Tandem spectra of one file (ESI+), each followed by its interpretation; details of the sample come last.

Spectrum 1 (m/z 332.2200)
173.1287 1.000 "C8H17N2O2+"
86.0966 0.420 "C5H12N+"
225.0760 0.281
100.1122 0.274 "C6H14N+"
201.1235 0.221 "C9H17N2O3+"
149.0599 0.094 "C9H9O2+"
123.0442 0.086 "C7H7O2+"
87.0554 0.084 "C3H7N2O+"
297.1119 0.079
251.0904 0.078
269.1029 0.076
179.0702 0.060 "C10H11O3+"
60.0449 0.058 "C2H6NO+"
132.1020 0.055 "C6H14NO2+"
167.0704 0.052 "C9H11O3+"
84.0810 0.051 "C5H10N+"
187.0753 0.047
98.9754 0.044
158.9966 0.040
128.1071 0.039
279.1005 0.039
70.0655 0.039
Annotation: Tentatively Ser-Ile-Ile, CCC(C)C(NC(=O)C(NC(=O)C(N)CO)C(C)CC)C(=O)O or a related isomer (C15H29N3O5, [M+H]+). Likely class: Carboxylic acids and derivatives. Retention time: 138 s.
Structure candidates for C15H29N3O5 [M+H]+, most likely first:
  Ser-Ile-Ile, CCC(C)C(NC(=O)C(NC(=O)C(N)CO)C(C)CC)C(=O)O 0.08
  Ser-Leu-Leu, CC(C)CC(NC(=O)C(CC(C)C)NC(=O)C(N)CO)C(=O)O 0.04
  Ser-Ile-Leu, CCC(C)C(NC(=O)C(N)CO)C(=O)NC(CC(C)C)C(=O)O 0.03
  not listed 0.85

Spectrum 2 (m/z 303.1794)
203.1432 1.000 "C14H19O+"
115.0755 0.889 "C6H11O2+"
159.1170 0.687 "C12H15+"
180.1020 0.596
121.0648 0.492 "C8H9O+"
119.0856 0.393 "C9H11+"
221.1538 0.230 "C14H21O2+"
138.0914 0.192
124.0758 0.156
73.0651 0.148 "C4H9O+"
123.0441 0.137 "C7H7O2+"
69.0702 0.132 "C5H9+"
231.1379 0.124 "C15H19O2+"
97.0649 0.107 "C6H9O+"
121.1011 0.088
163.1119 0.085 "C11H15O+"
122.0681 0.082
161.1327 0.080 "C12H17+"
107.0856 0.074 "C8H11+"
249.1484 0.074 "C15H21O3+"
137.0598 0.066 "C8H9O2+"
175.1483 0.064 "C13H19+"
Annotation: Likely formula C15H26O6 ([M+H]+, ion C15H27O6+). This scan alone may not settle the call. Retention time: 149 s.

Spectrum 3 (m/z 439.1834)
249.1122 1.000 "C14H17O4+"
201.0546 0.341 "C12H9O3+"
439.1869 0.293 "precursor"
250.1156 0.258
256.0605 0.247 "C14H10NO4+"
323.0913 0.149 "C19H15O5+"
422.1604 0.135 "C24H24NO6+"
72.0811 0.126 "C4H10N+"
298.1068 0.096 "C17H16NO4+"
211.1444 0.063 "C11H19N2O2+"
86.0966 0.061 "C5H12N+"
187.0755 0.053 "C12H11O2+"
159.0807 0.043 "C11H11O+"
70.0655 0.042 "C4H8N+"
291.0642 0.033
167.1544 0.032
116.0707 0.029
189.0912 0.029
84.0810 0.026
204.0782 0.021
120.0809 0.021
Annotation: Likely formula C24H26N2O6 ([M+H]+, ion C24H27N2O6+). This scan alone may not settle the call. Retention time: 149 s.

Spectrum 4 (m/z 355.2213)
84.0809 1.000 "C5H10N+"
82.0653 0.761 "C5H8N+"
355.2234 0.739 "precursor"
309.2166 0.326 "C17H29N2O3+"
130.0864 0.265 "C6H12NO2+"
291.2062 0.250 "C17H27N2O2+"
98.0601 0.151 "C5H8NO+"
337.1775 0.113
86.0966 0.111 "C5H12N+"
70.0655 0.104 "C4H8N+"
208.1331 0.099 "C12H18NO2+"
116.0706 0.085 "C5H10NO2+"
274.1794 0.077 "C17H24NO2+"
210.1489 0.077 "C12H20NO2+"
126.0915 0.054 "C7H12NO+"
194.1176 0.054 "C11H16NO2+"
72.0811 0.051 "C4H10N+"
214.0534 0.050
194.0810 0.042 "C10H12NO3+"
228.1595 0.041 "C12H22NO3+"
178.0870 0.035
120.0809 0.034
Annotation: Tentative composition C18H31N2O5+. Another ion of the same compound would help confirm this. Retention time: 143 s.

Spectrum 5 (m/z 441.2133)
441.2136 1.000 "precursor"
98.0602 0.546 "C5H8NO+"
225.0913 0.378 "C15H13O2+"
97.0762 0.240 "C5H9N2+"
267.1015 0.210 "C17H15O3+"
157.1086 0.192 "C6H13N4O+"
285.1119 0.168 "C17H17O4+"
115.0867 0.150 "C5H11N2O+"
114.1027 0.108 "C5H12N3+"
72.0811 0.073 "C4H10N+"
140.0819 0.059 "C6H10N3O+"
55.0548 0.051 "C4H7+"
70.0655 0.045 "C4H8N+"
173.0600 0.036 "C11H9O2+"
424.1854 0.033 "C23H26N3O5+"
131.1292 0.032 "C5H15N4+"
176.1071 0.031 "C11H14NO+"
107.0492 0.028 "C7H7O+"
283.0965 0.028 "C17H15O4+"
311.0905 0.027 "C18H15O5+"
86.0966 0.026 "C5H12N+"
226.0949 0.023
Annotation: Likely formula C23H28N4O5 ([M+H]+, ion C23H29N4O5+). Retention time: 155 s.
Structure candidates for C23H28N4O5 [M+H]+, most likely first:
  N=C(N)NCCCCNC(=O)C1c2cc(CCC(=O)O)ccc2OC1c1ccc(O)cc1 (in silico) 0.13
  N=C(N)NCCCCNC(=O)C1C(c2ccc(O)cc2)C(C(=O)O)C1c1ccc(O)cc1 (in silico) 0.03
  not listed 0.84

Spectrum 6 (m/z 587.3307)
89.0598 1.000 "C4H9O2+"
133.0860 0.489 "C6H13O3+"
87.0442 0.373 "C4H7O2+"
99.0441 0.315 "C5H7O2+"
111.0441 0.207 "C6H7O2+"
155.0704 0.151 "C8H11O3+"
69.0338 0.132 "C4H5O+"
177.1123 0.096 "C8H17O4+"
86.0966 0.095
125.0597 0.090 "C7H9O2+"
83.0493 0.082 "C5H7O+"
70.0655 0.071
173.0814 0.065 "C8H13O4+"
137.0599 0.056 "C8H9O2+"
73.0288 0.054 "C3H5O2+"
72.0810 0.051
131.0703 0.050 "C6H11O3+"
447.3458 0.049
95.0491 0.046 "C6H7O+"
199.0964 0.044 "C10H15O4+"
107.0704 0.037
129.0547 0.032
Annotation: Tentative composition C26H51O14+. This scan alone may not settle the call. Retention time: 142 s.
Structure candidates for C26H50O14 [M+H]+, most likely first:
  OCCOCCOCCOCCOCCOC1COC2C(OCCOCCOCCOCCOCCO)COC12 (in silico) 0.07
  O=C(CCCCC(=O)OCCOCCOCCOCCOCCO)OCCOCCOCCOCCOCCO (in silico) 0.03
  not listed 0.90

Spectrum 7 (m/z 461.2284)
72.0811 1.000 "C4H10N+"
89.1075 0.441 "C4H13N2+"
137.0598 0.221 "C8H9O2+"
461.2290 0.153 "precursor"
327.1229 0.073 "C19H19O5+"
285.1118 0.064 "C17H17O4+"
444.2032 0.054 "C24H30NO7+"
180.1020 0.042 "C10H14NO2+"
86.0965 0.032
156.0768 0.032
345.1337 0.031
70.0655 0.029
219.0656 0.028
84.0810 0.026
Annotation: Likely formula C24H32N2O7 ([M+H]+, ion C24H33N2O7+). This scan alone may not settle the call. Retention time: 153 s.

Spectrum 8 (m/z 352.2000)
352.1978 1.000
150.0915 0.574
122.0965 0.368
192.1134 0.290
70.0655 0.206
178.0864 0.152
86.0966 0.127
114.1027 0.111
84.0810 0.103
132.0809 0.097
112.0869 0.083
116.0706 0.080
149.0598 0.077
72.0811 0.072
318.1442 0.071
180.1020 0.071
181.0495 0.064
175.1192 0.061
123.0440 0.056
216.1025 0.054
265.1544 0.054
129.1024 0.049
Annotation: Fragments with one fitting formula: 132.0809 C9H10N+, 122.0965 C8H12N+, 116.0706 C5H10NO2+, 86.0966 C5H12N+, 84.0810 C5H10N+, 72.0811 C4H10N+, 70.0655 C4H8N+. Retention time: 143 s.

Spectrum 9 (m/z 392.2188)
199.1442 1.000 "C10H19N2O2+"
98.0965 0.466 "C6H12N+"
88.0758 0.351 "C4H10NO+"
86.0966 0.215 "C5H12N+"
227.1393 0.179 "C11H19N2O3+"
171.1492 0.168 "C9H19N2O+"
149.0235 0.162 "C8H5O3+"
184.0429 0.091
120.0808 0.090 "C8H10N+"
166.0864 0.089 "C9H12NO2+"
70.0655 0.085 "C4H8N+"
155.1180 0.084 "C8H15N2O+"
86.0602 0.054 "C4H8NO+"
142.1228 0.045 "C8H16NO+"
200.1477 0.042
84.0810 0.037
72.0811 0.036
183.1129 0.032
392.2189 0.031 "precursor"
69.0703 0.029
181.1339 0.026
113.0710 0.026
Annotation: Tentative composition C20H30N3O5+. Retention time: 140 s.

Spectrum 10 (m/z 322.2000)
322.2021 1.000 "precursor"
195.1381 0.206 "C12H19O2+"
86.0966 0.196 "C5H12N+"
164.0706 0.192 "C9H10NO2+"
213.1486 0.146 "C12H21O3+"
96.0444 0.144 "C5H6NO+"
204.1383 0.125 "C13H18NO+"
287.1668 0.119
84.0810 0.118 "C5H10N+"
70.0654 0.116 "C4H8N+"
182.0811 0.114 "C9H12NO3+"
81.0702 0.107 "C6H9+"
97.0648 0.092 "C6H9O+"
180.1021 0.085 "C10H14NO2+"
222.1496 0.084 "C13H20NO2+"
305.1786 0.078
95.0856 0.076 "C7H11+"
177.1271 0.071 "C12H17O+"
81.0337 0.070 "C5H5O+"
121.1011 0.068
55.0548 0.067 "C4H7+"
101.0597 0.066 "C5H9O2+"
Annotation: Tentative composition C18H28NO4+. Retention time: 146 s.

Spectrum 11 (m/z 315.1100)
225.0760 1.000 "C11H13O5+"
179.0703 0.330 "C10H11O3+"
251.0913 0.246 "C13H15O5+"
209.0809 0.150 "C11H13O4+"
151.0754 0.109 "C9H11O2+"
137.0597 0.070 "C8H9O2+"
226.0809 0.070
165.0547 0.069 "C9H9O3+"
269.1022 0.057 "C13H17O6+"
193.0859 0.047 "C11H13O3+"
86.0966 0.043
84.0809 0.041
207.0652 0.041 "C11H11O4+"
197.0810 0.031
167.0702 0.030
130.0864 0.030
123.0440 0.029
156.1384 0.028
70.0655 0.025
165.0913 0.024
142.1226 0.023
210.0885 0.020
Annotation: Likely formula C14H18O8 ([M+H]+, ion C14H19O8+). Retention time: 142 s.

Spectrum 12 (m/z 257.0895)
257.0897 1.000 "precursor"
144.1020 0.345
86.0966 0.114
70.0655 0.114 "C4H8N+"
98.0601 0.091 "C5H8NO+"
116.0706 0.076 "C5H10NO2+"
83.0493 0.063 "C5H7O+"
126.0551 0.061 "C6H8NO2+"
240.1593 0.046
84.0810 0.038 "C5H10N+"
111.0441 0.038 "C6H7O2+"
95.0855 0.037 "C7H11+"
81.0701 0.028 "C6H9+"
211.1435 0.026
55.0548 0.025 "C4H7+"
107.0490 0.024 "C7H7O+"
97.1013 0.021
93.0700 0.021 "C7H9+"
133.1011 0.020 "C10H13+"
72.0811 0.020 "C4H10N+"
108.0812 0.019 "C7H10N+"
119.0856 0.018 "C9H11+"
Annotation: Ion formula C12H14N2NaO3+; adduct and structure open. Another ion of the same compound would help confirm this. Retention time: 145 s.

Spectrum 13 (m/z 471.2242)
471.2242 1.000 "precursor"
295.0961 0.601 "C18H15O4+"
217.0498 0.555
114.1027 0.293 "C5H12N3+"
323.0914 0.252 "C19H15O5+"
131.1293 0.154 "C5H15N4+"
107.0492 0.145 "C7H7O+"
277.0858 0.100 "C18H13O3+"
72.0811 0.094 "C4H10N+"
86.0966 0.076 "C5H12N+"
70.0655 0.073 "C4H8N+"
436.1870 0.057 "C24H26N3O5+"
267.1019 0.047 "C17H15O3+"
84.0809 0.045 "C5H10N+"
115.0868 0.043 "C5H11N2O+"
305.0804 0.037
60.0561 0.036
296.0998 0.035
116.0707 0.033 "C5H10NO2+"
253.0859 0.032 "C16H13O3+"
235.0750 0.031 "C16H11O2+"
263.0705 0.031 "C17H11O3+"
Annotation: Likely formula C24H30N4O6 ([M+H]+, ion C24H31N4O6+). Retention time: 146 s.

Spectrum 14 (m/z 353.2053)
210.1126 1.000 "C11H16NO3+"
164.0707 0.745 "C9H10NO2+"
126.0914 0.230 "C7H12NO+"
136.0757 0.127 "C8H10NO+"
83.0857 0.102 "C6H11+"
165.0547 0.094 "C9H9O3+"
182.0812 0.076 "C9H12NO3+"
211.0964 0.069 "C11H15O4+"
194.1176 0.057 "C11H16NO2+"
55.0548 0.050 "C4H7+"
211.1158 0.046
70.0654 0.043 "C4H8N+"
150.0915 0.036
86.0965 0.036
84.0809 0.035
137.0599 0.026
165.0739 0.025
180.1019 0.023
122.0964 0.022
116.0707 0.021
149.0597 0.021
154.1223 0.021
Annotation: Tentative composition C18H29N2O5+. This scan alone may not settle the call. Retention time: 145 s.

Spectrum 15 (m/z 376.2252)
233.1650 1.000 "C14H21N2O+"
376.2243 0.837 "precursor"
86.0966 0.515 "C5H12N+"
116.0707 0.411 "C5H10NO2+"
120.0809 0.320 "C8H10N+"
84.0809 0.272 "C5H10N+"
70.0655 0.210 "C4H8N+"
279.1700 0.175 "C15H23N2O3+"
72.0811 0.141 "C4H10N+"
261.1595 0.130 "C15H21N2O2+"
148.0754 0.094 "C9H10NO+"
129.1022 0.094 "C6H13N2O+"
315.1694 0.084 "C18H23N2O3+"
137.0600 0.081 "C8H9O2+"
234.1682 0.061
130.0860 0.057 "C6H12NO2+"
219.1008 0.054 "C13H15O3+"
136.0758 0.053 "C8H10NO+"
180.1015 0.051 "C10H14NO2+"
166.0869 0.048 "C9H12NO2+"
81.0702 0.046 "C6H9+"
81.0337 0.045 "C5H5O+"
Annotation: Likely formula C20H29N3O4 ([M+H]+, ion C20H30N3O4+). Retention time: 141 s.
Structure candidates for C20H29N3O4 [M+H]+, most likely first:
  Phe-Ile-Pro, CCC(C)C(NC(=O)C(N)Cc1ccccc1)C(=O)N1CCCC1C(=O)O 0.05
  Leu-Phe-Pro, CC(C)CC(N)C(=O)NC(Cc1ccccc1)C(=O)N1CCCC1C(=O)O 0.04
  Phe-Leu-Pro, CC(C)CC(NC(=O)C(N)Cc1ccccc1)C(=O)N1CCCC1C(=O)O 0.04
  Ile-Phe-Pro, CCC(C)C(N)C(=O)NC(Cc1ccccc1)C(=O)N1CCCC1C(=O)O 0.04
  not listed 0.83

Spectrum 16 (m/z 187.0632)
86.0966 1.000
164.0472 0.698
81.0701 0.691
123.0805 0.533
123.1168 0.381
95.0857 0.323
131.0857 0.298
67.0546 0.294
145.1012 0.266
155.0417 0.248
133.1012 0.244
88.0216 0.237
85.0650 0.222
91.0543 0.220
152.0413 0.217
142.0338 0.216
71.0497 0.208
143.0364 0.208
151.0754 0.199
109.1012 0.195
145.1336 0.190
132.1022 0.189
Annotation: Fragments with one fitting formula: 95.0857 C7H11+, 91.0543 C7H7+, 86.0966 C5H12N+, 81.0701 C6H9+, 71.0497 C4H7O+, 67.0546 C5H7+. Retention time: 146 s.

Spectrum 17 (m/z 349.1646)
149.0599 1.000 "C9H9O2+"
195.1017 0.419 "C11H15O3+"
177.0911 0.220 "C11H13O2+"
151.0754 0.150 "C9H11O2+"
207.0656 0.101 "C11H11O4+"
151.0393 0.094 "C8H7O3+"
203.1066 0.085 "C13H15O2+"
86.0966 0.083
285.1120 0.065 "C17H17O4+"
123.0441 0.051 "C7H7O2+"
84.0811 0.049
157.1334 0.045
120.0810 0.044
137.0600 0.040 "C8H9O2+"
175.0752 0.037
70.0655 0.036
145.0650 0.036
150.0637 0.035
179.0704 0.032
121.0648 0.032
107.0855 0.031
72.0811 0.030
Annotation: Tentative composition C19H25O6+. Retention time: 148 s.

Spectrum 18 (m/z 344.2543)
86.0966 1.000 "C5H12N+"
185.1649 0.583 "C10H21N2O+"
72.0811 0.347 "C4H10N+"
213.1599 0.191 "C11H21N2O2+"
199.1805 0.117 "C11H23N2O+"
96.0444 0.096 "C5H6NO+"
84.0809 0.081 "C5H10N+"
70.0655 0.074 "C4H8N+"
120.0809 0.054 "C8H10N+"
180.1019 0.049 "C10H14NO2+"
245.1859 0.047 "C12H25N2O3+"
116.0707 0.044 "C5H10NO2+"
146.0599 0.044 "C9H8NO+"
227.1758 0.037
89.0598 0.035
168.1017 0.027
204.0628 0.027
130.0862 0.026
219.1017 0.025
326.1407 0.025
81.0337 0.023
69.0702 0.023
Annotation: Tentatively Val-Leu-Ile, CCC(C)C(NC(=O)C(CC(C)C)NC(=O)C(N)C(C)C)C(=O)O or a related isomer (C17H33N3O4, [M+H]+). Likely class: Polypeptides. Retention time: 139 s.
Structure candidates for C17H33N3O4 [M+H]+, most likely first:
  Val-Ile-Ile, CCC(C)C(NC(=O)C(NC(=O)C(N)C(C)C)C(C)CC)C(=O)O 0.06
  Val-Ile-Leu, CCC(C)C(NC(=O)C(N)C(C)C)C(=O)NC(CC(C)C)C(=O)O 0.04
  Val-Leu-Ile, CCC(C)C(NC(=O)C(CC(C)C)NC(=O)C(N)C(C)C)C(=O)O 0.03
  not listed 0.87

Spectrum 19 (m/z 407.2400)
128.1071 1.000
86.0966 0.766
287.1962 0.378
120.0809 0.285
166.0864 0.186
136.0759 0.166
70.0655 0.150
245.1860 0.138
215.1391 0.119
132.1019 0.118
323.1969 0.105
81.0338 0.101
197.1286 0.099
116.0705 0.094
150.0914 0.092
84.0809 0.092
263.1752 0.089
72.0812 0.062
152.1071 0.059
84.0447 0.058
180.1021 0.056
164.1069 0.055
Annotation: Precursor loses C6H10O5 to 245.1860. Fragments with one fitting formula: 120.0809 C8H10N+, 116.0705 C5H10NO2+, 86.0966 C5H12N+, 84.0809 C5H10N+, 84.0447 C4H6NO+, 72.0812 C4H10N+, 70.0655 C4H8N+. Candidate ion formulas, none certain: C18H35N2O8+ (score 0.10, explains 100%). Retention time: 150 s.

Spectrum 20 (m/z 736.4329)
89.0598 1.000 "C4H9O2+"
133.0860 0.556 "C6H13O3+"
87.0442 0.333 "C4H7O2+"
99.0441 0.248 "C5H7O2+"
155.0703 0.147 "C8H11O3+"
111.0441 0.131 "C6H7O2+"
177.1122 0.131 "C8H17O4+"
69.0339 0.101 "C4H5O+"
125.0598 0.062 "C7H9O2+"
83.0493 0.060 "C5H7O+"
131.0703 0.055 "C6H11O3+"
173.0809 0.047 "C8H13O4+"
73.0287 0.042 "C3H5O2+"
137.0597 0.040
129.0546 0.035
199.0963 0.034
73.0651 0.033
95.0491 0.032
447.3468 0.031
107.0703 0.030
175.0965 0.029
117.0910 0.026
Annotation: Likely formula C32H62O17 ([M+NH4]+, ion C32H66NO17+). Retention time: 154 s.
Structure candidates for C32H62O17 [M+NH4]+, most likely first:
  OCCOCCOCCOCCOCCOCCOCCOC1COC2C(OCCOCCOCCOCCOCCOCCO)COC12 (in silico) 0.12
  not listed 0.88

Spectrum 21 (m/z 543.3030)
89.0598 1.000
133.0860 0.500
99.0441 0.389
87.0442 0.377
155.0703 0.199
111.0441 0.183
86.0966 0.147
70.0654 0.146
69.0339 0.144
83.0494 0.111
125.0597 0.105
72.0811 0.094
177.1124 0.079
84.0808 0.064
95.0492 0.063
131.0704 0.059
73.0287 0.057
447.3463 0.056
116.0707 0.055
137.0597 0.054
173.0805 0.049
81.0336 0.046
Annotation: Fragments with one fitting formula: 116.0707 C5H10NO2+, 89.0598 C4H9O2+, 87.0442 C4H7O2+, 86.0966 C5H12N+, 84.0808 C5H10N+, 73.0287 C3H5O2+, 72.0811 C4H10N+, 70.0654 C4H8N+. Retention time: 137 s.

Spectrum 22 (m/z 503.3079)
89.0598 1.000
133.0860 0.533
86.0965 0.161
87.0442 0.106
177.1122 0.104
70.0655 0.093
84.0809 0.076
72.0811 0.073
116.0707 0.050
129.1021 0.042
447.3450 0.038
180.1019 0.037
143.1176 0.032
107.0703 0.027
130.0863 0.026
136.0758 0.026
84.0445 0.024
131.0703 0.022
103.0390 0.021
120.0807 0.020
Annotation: Fragments with one fitting formula: 89.0598 C4H9O2+, 87.0442 C4H7O2+, 86.0965 C5H12N+, 84.0809 C5H10N+, 72.0811 C4H10N+, 70.0655 C4H8N+. Retention time: 139 s.

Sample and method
Organism or sample type: Homo sapiens
Instrument: Q Exactive
Clinical group: healthy
Method: C18 positive ESI, Q Exactive
Extract: ethanol-water (9:1)
Material: feces
Project: Amerindians UrbanizationGradient
Tags: feces, urine, skin, urban
